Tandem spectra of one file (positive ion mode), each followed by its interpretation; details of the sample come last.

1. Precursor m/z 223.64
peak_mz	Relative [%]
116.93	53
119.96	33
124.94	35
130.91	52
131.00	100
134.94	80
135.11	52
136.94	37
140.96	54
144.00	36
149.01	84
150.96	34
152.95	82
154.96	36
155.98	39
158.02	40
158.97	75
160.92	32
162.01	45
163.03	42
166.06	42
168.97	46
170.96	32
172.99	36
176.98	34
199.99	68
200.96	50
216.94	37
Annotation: Reads as inorganic or metal-containing ion. (p = 0.65). Retention 461 s.

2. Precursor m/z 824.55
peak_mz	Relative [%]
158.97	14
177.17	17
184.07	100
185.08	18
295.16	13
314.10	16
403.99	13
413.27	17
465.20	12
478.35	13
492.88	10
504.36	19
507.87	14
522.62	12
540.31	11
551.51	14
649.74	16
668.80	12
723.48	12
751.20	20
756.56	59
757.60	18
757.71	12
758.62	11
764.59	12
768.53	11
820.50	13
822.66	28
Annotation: Tentative composition C43H80NNaO10P+. Another ion of the same compound would help confirm this. Retention 485 s.

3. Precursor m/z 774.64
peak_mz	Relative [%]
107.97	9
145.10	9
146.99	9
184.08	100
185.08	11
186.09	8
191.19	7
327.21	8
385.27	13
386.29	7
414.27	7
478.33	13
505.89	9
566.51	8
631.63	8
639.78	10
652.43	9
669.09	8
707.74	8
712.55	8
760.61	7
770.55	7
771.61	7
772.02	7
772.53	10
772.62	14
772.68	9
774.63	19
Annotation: Tentative composition C44H89NO7P+. (p = 0.69). Retention 489 s.

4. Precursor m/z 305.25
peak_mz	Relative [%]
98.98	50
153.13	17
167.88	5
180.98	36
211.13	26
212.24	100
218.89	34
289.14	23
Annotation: Tentative composition C18H34NaO2+. Another ion of the same compound would help confirm this. Retention 499 s.

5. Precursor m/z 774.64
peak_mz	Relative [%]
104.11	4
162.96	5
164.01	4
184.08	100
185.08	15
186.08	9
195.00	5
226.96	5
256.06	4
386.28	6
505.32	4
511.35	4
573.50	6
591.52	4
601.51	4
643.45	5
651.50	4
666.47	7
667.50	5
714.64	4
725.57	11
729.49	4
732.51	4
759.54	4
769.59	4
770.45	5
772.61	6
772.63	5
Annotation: Likely formula C44H88NO7P ([M+H]+, ion C44H89NO7P+). Class: Glycerophospholipids. (p = 0.74). Retention 525 s.

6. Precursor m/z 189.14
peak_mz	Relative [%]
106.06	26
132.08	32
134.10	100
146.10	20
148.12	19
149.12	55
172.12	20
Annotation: Tentative composition C12H17N2+. Retention 540 s.

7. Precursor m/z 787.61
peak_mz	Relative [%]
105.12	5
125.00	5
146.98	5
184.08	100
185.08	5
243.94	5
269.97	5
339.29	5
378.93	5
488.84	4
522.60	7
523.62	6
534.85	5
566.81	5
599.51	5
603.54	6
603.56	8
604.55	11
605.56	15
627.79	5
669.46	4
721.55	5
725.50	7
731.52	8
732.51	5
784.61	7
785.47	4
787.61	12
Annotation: Tentative composition C44H85NO8P+. The selected precursor is its M+1 isotope peak. (p = 0.70). Retention 554 s.

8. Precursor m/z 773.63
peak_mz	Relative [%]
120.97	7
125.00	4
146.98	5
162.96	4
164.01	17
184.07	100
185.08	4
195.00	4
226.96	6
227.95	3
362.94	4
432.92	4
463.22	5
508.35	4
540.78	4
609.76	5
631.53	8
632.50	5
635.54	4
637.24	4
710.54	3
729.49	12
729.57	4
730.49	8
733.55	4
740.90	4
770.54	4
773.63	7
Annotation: Tentatively the lipid PC O-36:2 (C44H86NO7P, [M+H]+). The selected precursor is its M+1 isotope peak. (p = 0.55). Retention 558 s.

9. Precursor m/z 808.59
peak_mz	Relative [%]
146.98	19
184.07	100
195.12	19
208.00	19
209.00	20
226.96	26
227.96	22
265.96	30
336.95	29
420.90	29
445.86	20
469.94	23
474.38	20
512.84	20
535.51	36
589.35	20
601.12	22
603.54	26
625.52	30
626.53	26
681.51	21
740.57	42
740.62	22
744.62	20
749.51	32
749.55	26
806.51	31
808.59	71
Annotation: Tentatively the lipid PC 38:4;O (C46H84NO9P, [M+H-H2O]+). Retention 569 s.

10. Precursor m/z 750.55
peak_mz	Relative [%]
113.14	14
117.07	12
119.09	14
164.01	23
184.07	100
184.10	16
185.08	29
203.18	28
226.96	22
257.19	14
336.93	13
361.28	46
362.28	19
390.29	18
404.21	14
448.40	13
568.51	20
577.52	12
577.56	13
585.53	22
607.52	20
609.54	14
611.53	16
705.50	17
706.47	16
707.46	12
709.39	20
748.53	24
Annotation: Tentative composition C43H77NO7P+. Retention 587 s.

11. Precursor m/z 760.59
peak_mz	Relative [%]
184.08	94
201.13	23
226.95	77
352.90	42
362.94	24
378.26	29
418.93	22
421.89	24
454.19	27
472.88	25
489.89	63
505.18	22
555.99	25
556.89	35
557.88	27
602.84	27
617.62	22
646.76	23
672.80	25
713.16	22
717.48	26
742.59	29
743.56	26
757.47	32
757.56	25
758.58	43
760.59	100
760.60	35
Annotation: Tentative composition C42H83NO8P+. This scan alone may not settle the call. Retention 597 s.

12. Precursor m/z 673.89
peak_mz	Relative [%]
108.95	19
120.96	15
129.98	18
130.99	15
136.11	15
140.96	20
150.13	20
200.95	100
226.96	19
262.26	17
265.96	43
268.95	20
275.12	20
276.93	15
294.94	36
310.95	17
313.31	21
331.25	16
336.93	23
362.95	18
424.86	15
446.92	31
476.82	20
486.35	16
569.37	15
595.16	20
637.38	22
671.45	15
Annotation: Reads as inorganic or metal-containing ion. (p = 0.65). Retention 611 s.

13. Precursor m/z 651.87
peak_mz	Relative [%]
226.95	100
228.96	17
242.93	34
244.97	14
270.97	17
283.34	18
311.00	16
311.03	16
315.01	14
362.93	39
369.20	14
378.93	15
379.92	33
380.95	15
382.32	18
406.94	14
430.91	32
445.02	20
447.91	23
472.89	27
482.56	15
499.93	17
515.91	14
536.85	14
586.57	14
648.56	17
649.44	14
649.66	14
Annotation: Reads as inorganic or metal-containing ion. (p = 0.65). Retention 697 s.

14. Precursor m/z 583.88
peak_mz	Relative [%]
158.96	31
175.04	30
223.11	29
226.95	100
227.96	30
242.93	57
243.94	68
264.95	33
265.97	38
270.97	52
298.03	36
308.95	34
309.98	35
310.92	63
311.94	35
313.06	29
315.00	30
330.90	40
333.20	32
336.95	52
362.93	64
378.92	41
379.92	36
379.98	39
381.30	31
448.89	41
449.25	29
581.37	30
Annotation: Reads as inorganic or metal-containing ion. (p = 0.65). Retention 698 s.

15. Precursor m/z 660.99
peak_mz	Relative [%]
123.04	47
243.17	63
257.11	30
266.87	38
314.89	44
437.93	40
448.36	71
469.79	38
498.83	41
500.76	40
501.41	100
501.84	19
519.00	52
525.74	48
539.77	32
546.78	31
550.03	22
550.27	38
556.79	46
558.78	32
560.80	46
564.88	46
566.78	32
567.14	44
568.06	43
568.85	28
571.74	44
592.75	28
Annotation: Reads as inorganic or metal-containing ion. (p = 0.65). Retention 807 s.

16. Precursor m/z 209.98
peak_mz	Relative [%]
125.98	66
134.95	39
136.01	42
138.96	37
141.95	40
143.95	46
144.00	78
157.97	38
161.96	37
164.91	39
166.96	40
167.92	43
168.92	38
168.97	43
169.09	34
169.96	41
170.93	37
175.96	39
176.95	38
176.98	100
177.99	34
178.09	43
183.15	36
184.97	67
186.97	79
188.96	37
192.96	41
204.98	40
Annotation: Reads as inorganic or metal-containing ion. (p = 0.65). Retention 810 s.

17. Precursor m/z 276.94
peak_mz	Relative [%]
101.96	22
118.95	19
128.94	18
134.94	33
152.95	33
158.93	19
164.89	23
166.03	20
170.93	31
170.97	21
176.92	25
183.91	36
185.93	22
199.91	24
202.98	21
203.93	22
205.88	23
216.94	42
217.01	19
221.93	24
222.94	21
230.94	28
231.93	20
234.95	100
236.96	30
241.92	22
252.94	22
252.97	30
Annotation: Reads as inorganic or metal-containing ion. (p = 0.65). Retention 824 s.

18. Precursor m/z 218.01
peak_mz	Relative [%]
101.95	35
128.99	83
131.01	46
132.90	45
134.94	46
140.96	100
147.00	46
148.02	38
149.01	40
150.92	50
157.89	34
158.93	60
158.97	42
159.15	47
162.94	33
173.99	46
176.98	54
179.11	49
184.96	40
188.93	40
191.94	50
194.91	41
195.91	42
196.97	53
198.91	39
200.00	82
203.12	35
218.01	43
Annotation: Reads as inorganic or metal-containing ion. (p = 0.65). Retention 825 s.

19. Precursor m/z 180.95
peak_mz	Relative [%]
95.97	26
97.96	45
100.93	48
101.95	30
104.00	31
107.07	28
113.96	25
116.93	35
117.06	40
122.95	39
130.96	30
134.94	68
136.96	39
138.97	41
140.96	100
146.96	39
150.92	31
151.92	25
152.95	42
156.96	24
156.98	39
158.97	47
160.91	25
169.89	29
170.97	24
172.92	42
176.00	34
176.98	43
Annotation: Reads as inorganic or metal-containing ion. (p = 0.65). Retention 838 s.

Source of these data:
Organism: Homo sapiens
Instrument: maXis
Material: sputum
Clinical group: cystic fibrosis
Method: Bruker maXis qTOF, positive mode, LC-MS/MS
Extract: ethyl acetate then methanol
Project: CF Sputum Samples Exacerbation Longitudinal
